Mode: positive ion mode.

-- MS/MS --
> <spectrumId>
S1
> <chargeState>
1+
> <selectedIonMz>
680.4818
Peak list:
picco 383.1409: 34 C22H24O4P+
picco 439.2033: 59 C26H32O4P+
picco 440.2068: 20
picco 495.2660: 100 C30H40O4P+
picco 496.2691: 37
picco 551.3285: 45 C34H48O4P+
picco 552.3317: 21
picco 607.3914: 42 C38H56O4P+ loss of C4H11N
picco 608.3946: 22
picco 663.4539: 25 C42H64O4P+ loss of NH3
Likely Tris(2,4-di-tert-butylphenyl)phosphate, CC(C)(C)c1ccc(OP(=O)(Oc2ccc(C(C)(C)C)cc2C(C)(C)C)Oc2ccc(C(C)(C)C)cc2C(C)(C)C)c(C(C)(C)C)c1 (C42H63O4P, [M+NH4]+). It comes off at 5.9 min.
Structure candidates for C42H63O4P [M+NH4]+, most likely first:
Tris(2,4-di-tert-butylphenyl)phosphate, CC(C)(C)c1ccc(OP(=O)(Oc2ccc(C(C)(C)C)cc2C(C)(C)C)Oc2ccc(C(C)(C)C)cc2C(C)(C)C)c(C(C)(C)C)c1, p=0.84
none of these, p=0.16

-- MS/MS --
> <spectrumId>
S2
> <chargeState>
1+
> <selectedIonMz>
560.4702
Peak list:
picco 89.0599: 67
picco 95.0862: 40 C7H11+
picco 99.0807: 21 C6H11O+
picco 102.0686: 42
picco 117.0921: 48
picco 133.0874: 38
picco 143.0164: 100 C6H7O2S+
picco 146.0831: 93
picco 191.1813: 32
picco 329.2188: 31
Tentatively dodecyl 3-(3-oxo-3-tetradecoxypropyl)sulfanylpropanoate, CCCCCCCCCCCCCCOC(=O)CCSCCC(=O)OCCCCCCCCCCCC or a related isomer (C32H62O4S, [M+NH4]+). This scan alone may not settle the call. It comes off at 5.5 min.
Structure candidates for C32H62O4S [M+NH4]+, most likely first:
dodecyl 3-(3-oxo-3-tetradecoxypropyl)sulfanylpropanoate, CCCCCCCCCCCCCCOC(=O)CCSCCC(=O)OCCCCCCCCCCCC, p=0.61
none of these, p=0.39

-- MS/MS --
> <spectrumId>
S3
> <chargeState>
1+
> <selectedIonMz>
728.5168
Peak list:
picco 81.0701: 48 C6H9+
picco 89.0599: 54 C4H9O2+
picco 102.0676: 84
picco 117.0911: 64 C6H13O2+
picco 124.0808: 69
picco 133.0860: 50 C6H13O3+
picco 146.0939: 52
picco 168.1071: 49
picco 599.5040: 100
picco 600.5078: 50
Best ion formula, uncertain: C36H74NO13+. The call may need more than this one scan. It comes off at 6.6 min.

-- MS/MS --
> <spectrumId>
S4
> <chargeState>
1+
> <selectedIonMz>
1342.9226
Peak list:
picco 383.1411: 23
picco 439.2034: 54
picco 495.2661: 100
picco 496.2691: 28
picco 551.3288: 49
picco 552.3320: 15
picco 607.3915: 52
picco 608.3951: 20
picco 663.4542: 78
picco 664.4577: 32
Best ion formula, uncertain: C84H130NO8P2+. This ion alone may not settle the call. Much of the strong signal is not assigned to this ion. It comes off at 5.9 min.

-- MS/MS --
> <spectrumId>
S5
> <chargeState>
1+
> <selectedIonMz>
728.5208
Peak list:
picco 81.0701: 47 C6H9+
picco 89.0598: 15
picco 95.0856: 44 C7H11+
picco 102.0676: 26
picco 109.1013: 20 C8H13+
picco 117.0911: 21 C6H13O2+
picco 124.0808: 20
picco 146.0938: 16
picco 599.5037: 100 C39H67O4+
picco 600.5071: 52
Best ion formula, uncertain: C40H75NO8P+. It comes off at 6.1 min.

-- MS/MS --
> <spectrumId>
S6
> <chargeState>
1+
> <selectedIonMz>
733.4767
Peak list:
picco 80.0547: 53
picco 89.0598: 47
picco 102.0676: 77
picco 117.0911: 73 C6H13O2+
picco 124.0807: 63
picco 134.9819: 100 CH5NaO4P+
picco 146.0938: 54
picco 168.1070: 40
picco 621.4878: 86
picco 622.4905: 46
Tentatively CCCCCC=CCC=CCCCCCCCC(=O)OCC(COP(=O)(O)OC)OC(=O)CCCCCCCC=CCC=CCCCCC or a related isomer (C40H71O8P, [M+Na]+). This scan alone may not settle the call. It comes off at 6.7 min.
Structure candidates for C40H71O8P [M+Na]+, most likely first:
CCCCCC=CCC=CCCCCCCCC(=O)OCC(COP(=O)(O)OC)OC(=O)CCCCCCCC=CCC=CCCCCC, p=0.58
CCC=CCC=CCC=CCCCCCCCCCC(=O)OC(COC(=O)CCCCCCCC=CCCCCCC)COP(=O)(O)OC, p=0.03
none of these, p=0.39

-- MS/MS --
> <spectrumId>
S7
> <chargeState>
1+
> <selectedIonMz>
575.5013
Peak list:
picco 81.0701: 83 C6H9+
picco 83.0857: 29 C6H11+
picco 85.1013: 26 C6H13+
picco 93.0700: 20 C7H9+
picco 95.0856: 91 C7H11+
picco 97.1013: 21 C7H13+
picco 109.1013: 48 C8H13+
picco 123.1169: 22 C9H15+
picco 447.3474: 15 C28H47O4+
picco 575.5034: 100 precursor
Best ion formula, uncertain: C37H67O4+. The call may need more than this one scan. It comes off at 5.6 min.

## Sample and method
Source: Zea mays with Bacillus subtilis
Acquired on: Q-Exactive
Preparation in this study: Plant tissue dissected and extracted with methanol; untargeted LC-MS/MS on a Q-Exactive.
Treatment: Bacillus subtilis inoculation
Extract: methanol
Material: corn plant tissue
Data set: Corn-Bacillus Interaction V
